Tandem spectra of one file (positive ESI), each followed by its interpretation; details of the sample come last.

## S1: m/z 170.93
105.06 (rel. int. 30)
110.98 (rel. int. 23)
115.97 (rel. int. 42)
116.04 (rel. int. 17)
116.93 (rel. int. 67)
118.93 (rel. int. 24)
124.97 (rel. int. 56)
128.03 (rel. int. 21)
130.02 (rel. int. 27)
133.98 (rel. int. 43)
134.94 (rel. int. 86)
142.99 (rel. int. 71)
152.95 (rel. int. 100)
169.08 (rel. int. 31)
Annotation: Likely inorganic or metal-containing ion. Observed at 2.4 min.

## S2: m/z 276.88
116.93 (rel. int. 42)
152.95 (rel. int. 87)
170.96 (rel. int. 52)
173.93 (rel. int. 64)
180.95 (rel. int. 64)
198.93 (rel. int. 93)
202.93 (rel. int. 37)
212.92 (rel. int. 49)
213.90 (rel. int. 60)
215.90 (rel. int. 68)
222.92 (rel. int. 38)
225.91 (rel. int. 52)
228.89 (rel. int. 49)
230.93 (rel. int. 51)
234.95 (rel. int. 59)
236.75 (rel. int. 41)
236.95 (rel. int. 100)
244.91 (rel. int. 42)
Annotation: Likely inorganic or metal-containing ion. Observed at 2.4 min.

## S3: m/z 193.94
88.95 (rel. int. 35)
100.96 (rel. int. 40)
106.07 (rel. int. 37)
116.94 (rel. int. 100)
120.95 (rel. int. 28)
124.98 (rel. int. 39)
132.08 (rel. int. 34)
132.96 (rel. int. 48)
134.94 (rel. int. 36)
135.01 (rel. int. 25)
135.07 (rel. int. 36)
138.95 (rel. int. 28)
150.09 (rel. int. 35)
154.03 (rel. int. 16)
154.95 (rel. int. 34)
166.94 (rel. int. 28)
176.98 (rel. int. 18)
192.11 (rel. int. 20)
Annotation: Likely inorganic or metal-containing ion. Observed at 2.6 min.

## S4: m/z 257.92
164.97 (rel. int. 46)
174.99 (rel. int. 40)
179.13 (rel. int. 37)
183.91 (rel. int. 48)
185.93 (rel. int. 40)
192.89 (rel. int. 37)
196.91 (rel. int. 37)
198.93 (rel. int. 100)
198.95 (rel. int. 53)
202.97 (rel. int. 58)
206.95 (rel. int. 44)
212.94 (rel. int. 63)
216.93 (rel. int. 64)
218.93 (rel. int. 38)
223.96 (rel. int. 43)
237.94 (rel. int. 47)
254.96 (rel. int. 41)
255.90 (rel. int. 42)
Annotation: Likely inorganic or metal-containing ion. Observed at 1.9 min.

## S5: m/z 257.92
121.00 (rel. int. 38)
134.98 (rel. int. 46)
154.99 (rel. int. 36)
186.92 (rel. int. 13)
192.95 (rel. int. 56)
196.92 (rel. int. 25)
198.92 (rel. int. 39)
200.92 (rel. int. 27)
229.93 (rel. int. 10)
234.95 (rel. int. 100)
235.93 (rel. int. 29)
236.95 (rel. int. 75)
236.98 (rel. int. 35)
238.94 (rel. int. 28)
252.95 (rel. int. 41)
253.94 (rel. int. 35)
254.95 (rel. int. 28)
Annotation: Likely inorganic or metal-containing ion. Observed at 2.6 min.

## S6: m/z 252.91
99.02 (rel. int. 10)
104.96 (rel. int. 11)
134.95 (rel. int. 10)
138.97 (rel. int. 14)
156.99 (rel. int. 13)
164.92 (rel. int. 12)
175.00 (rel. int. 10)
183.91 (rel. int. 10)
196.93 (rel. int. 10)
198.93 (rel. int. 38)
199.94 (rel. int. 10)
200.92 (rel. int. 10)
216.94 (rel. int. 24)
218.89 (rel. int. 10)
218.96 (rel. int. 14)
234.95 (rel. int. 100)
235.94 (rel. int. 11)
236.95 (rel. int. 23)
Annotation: Likely inorganic or metal-containing ion. Observed at 2.4 min.

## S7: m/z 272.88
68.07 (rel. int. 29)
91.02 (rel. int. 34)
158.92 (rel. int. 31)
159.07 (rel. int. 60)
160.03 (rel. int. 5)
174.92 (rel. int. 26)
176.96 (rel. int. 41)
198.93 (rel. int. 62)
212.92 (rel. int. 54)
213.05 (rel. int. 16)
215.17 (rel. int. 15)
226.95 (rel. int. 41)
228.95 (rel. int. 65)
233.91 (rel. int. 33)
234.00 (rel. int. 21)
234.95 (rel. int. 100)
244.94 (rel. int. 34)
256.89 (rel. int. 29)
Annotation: Likely inorganic or metal-containing ion. Observed at 1.9 min.

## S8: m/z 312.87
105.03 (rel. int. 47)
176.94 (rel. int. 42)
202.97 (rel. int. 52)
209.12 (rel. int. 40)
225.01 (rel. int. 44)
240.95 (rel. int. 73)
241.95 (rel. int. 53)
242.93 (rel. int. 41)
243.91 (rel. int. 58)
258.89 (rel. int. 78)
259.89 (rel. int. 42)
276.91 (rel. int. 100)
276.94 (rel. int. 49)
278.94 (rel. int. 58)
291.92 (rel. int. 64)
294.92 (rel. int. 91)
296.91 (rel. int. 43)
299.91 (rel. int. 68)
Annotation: Likely inorganic or metal-containing ion. Observed at 2.7 min.

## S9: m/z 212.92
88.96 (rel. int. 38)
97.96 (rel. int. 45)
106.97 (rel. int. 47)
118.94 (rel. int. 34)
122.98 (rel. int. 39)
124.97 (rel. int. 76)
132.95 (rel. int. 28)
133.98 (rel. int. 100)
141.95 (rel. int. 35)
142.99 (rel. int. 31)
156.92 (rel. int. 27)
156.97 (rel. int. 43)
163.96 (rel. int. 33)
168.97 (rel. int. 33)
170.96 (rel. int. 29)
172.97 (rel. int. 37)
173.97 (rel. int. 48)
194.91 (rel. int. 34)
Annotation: Likely inorganic or metal-containing ion. Observed at 3.0 min.

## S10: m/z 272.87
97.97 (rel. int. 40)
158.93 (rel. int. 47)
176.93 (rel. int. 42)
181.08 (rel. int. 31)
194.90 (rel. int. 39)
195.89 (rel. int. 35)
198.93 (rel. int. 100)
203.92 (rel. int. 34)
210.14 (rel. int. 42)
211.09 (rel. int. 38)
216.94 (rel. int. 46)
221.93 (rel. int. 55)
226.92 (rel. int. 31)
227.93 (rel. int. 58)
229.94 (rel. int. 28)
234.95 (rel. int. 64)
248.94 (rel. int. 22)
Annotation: Likely inorganic or metal-containing ion. Observed at 2.2 min.

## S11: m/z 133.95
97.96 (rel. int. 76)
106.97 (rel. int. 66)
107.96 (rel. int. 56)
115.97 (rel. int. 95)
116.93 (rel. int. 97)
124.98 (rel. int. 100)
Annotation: Likely inorganic or metal-containing ion. Observed at 2.1 min.

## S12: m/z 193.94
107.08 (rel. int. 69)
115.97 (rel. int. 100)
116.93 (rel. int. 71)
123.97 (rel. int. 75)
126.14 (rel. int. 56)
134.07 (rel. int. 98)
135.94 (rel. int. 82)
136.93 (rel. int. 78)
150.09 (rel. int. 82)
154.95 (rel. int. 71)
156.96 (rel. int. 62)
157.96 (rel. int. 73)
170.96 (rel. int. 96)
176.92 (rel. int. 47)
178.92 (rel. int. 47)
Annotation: Likely inorganic or metal-containing ion. Observed at 2.7 min.

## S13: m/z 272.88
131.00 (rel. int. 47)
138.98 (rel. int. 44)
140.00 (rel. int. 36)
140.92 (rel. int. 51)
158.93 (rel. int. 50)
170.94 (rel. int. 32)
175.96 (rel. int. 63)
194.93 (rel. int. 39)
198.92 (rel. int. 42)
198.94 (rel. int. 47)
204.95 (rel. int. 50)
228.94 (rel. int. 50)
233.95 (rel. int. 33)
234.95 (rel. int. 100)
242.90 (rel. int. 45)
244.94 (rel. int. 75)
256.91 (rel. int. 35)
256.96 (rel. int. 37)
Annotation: Likely inorganic or metal-containing ion. Observed at 2.4 min.

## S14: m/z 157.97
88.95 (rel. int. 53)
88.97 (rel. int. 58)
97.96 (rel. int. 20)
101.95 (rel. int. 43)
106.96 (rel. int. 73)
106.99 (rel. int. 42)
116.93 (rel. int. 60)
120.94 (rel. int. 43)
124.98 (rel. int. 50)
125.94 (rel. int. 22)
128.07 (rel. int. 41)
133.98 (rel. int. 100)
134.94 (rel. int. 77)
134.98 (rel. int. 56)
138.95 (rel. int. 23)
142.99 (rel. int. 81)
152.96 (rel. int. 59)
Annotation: Likely inorganic or metal-containing ion. Observed at 2.1 min.

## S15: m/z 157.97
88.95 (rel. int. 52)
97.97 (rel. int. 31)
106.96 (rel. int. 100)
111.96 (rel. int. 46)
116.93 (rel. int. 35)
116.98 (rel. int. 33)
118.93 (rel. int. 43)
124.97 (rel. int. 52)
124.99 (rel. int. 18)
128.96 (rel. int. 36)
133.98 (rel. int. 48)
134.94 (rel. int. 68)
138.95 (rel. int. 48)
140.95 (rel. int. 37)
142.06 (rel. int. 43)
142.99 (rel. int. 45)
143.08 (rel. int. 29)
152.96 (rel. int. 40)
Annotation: Likely inorganic or metal-containing ion. Observed at 3.1 min.

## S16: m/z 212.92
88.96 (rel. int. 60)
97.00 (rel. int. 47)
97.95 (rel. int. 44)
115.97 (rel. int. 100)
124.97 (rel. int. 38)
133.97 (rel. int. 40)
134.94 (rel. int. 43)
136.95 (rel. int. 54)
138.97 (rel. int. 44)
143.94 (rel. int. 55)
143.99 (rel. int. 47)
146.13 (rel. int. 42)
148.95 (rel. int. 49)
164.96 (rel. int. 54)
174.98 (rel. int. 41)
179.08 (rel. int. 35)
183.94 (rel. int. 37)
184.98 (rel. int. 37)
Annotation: Likely inorganic or metal-containing ion. Observed at 2.4 min.

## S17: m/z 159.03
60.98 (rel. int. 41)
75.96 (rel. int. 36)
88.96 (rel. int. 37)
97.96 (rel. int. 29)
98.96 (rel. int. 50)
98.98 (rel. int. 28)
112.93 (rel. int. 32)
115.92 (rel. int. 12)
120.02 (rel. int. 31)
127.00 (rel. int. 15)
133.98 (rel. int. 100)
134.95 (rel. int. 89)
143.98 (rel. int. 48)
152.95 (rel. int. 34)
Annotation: Likely inorganic or metal-containing ion. Observed at 3.5 min.

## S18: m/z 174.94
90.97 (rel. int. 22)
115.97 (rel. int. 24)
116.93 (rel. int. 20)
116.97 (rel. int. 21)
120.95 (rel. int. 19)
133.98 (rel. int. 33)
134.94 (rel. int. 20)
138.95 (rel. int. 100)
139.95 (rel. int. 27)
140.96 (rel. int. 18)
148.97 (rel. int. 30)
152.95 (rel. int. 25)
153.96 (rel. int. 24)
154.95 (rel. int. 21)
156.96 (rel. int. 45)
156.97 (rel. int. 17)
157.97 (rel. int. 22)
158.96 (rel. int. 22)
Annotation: Likely inorganic or metal-containing ion. Observed at 4.0 min.

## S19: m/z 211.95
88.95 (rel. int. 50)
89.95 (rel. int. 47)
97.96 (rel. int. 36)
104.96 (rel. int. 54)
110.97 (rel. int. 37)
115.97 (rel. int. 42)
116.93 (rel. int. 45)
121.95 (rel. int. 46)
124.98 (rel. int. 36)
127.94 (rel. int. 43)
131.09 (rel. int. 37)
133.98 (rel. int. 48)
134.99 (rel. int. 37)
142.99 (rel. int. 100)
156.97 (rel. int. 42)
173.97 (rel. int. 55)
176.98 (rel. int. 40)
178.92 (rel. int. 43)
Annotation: Likely inorganic or metal-containing ion. Observed at 3.1 min.

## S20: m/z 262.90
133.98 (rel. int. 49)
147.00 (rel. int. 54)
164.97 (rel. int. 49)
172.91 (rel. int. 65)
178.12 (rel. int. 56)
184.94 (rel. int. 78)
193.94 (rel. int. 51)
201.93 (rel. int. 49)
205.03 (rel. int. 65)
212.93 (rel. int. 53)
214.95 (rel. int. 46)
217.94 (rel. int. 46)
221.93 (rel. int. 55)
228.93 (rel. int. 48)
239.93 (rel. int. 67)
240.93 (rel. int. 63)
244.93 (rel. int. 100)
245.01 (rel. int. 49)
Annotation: Likely inorganic or metal-containing ion. Observed at 2.4 min.

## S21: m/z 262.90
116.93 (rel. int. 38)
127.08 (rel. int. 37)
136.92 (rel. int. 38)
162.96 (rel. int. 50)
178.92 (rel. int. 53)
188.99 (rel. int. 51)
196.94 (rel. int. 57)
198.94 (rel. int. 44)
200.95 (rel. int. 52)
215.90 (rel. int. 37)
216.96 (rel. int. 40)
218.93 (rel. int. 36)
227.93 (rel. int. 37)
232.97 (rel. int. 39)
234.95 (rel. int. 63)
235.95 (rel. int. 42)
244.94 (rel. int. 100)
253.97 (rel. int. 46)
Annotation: Likely inorganic or metal-containing ion. Observed at 2.5 min.

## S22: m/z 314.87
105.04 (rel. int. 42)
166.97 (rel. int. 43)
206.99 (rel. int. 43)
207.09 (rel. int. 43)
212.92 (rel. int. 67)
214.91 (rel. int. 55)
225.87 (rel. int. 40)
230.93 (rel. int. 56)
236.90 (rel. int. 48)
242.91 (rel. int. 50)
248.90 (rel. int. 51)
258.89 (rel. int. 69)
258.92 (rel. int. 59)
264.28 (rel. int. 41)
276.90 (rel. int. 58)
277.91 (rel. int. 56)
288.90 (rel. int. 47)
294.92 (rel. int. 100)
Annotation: Likely inorganic or metal-containing ion. Observed at 2.2 min.

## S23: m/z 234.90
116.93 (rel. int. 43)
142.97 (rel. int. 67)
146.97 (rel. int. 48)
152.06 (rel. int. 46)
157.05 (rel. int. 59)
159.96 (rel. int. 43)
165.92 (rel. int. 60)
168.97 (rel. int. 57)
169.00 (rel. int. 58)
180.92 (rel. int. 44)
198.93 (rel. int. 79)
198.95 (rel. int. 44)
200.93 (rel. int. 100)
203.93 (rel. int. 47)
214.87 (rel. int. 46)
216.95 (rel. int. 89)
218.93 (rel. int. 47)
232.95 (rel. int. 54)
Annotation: Likely inorganic or metal-containing ion. Observed at 2.1 min.

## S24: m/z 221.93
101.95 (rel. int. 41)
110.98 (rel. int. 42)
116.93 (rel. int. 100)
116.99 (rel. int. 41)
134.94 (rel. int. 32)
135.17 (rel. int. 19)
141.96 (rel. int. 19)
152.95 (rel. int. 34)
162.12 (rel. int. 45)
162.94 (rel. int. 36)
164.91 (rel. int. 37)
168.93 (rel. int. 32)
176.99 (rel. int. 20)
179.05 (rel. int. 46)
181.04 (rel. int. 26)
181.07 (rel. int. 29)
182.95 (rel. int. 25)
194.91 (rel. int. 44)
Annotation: Likely inorganic or metal-containing ion. Observed at 2.1 min.

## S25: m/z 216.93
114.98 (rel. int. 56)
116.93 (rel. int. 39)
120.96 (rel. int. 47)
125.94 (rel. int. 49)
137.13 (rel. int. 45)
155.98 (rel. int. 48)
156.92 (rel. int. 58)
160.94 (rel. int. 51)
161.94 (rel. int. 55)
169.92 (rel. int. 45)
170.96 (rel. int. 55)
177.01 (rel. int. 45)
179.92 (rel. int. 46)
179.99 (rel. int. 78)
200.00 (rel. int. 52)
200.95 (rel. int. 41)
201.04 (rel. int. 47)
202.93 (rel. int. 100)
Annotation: Likely inorganic or metal-containing ion. Observed at 1.9 min.

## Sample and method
Study organism: Bryozoans and Tunicates
Mass spectrometer: maXis
Study design: Benthic interaction samples (mostly bryozoans and tunicates) were collected from ARMS plates in Moorea.
Preparation in this study: Extracted with ethyl acetate and methanol; UPLC-MS/MS on a Bruker maXis qTOF.
Sample: extract: ethyl acetate and methanol; method: UPLC-MS/MS qTOF maXis; setting: ARMS plates, Moorea, Pacific Ocean
Data set: Moorea Interactions 2014 UPLC-MS/MS qTOF Maxis
Tags: Test complete submission
MassIVE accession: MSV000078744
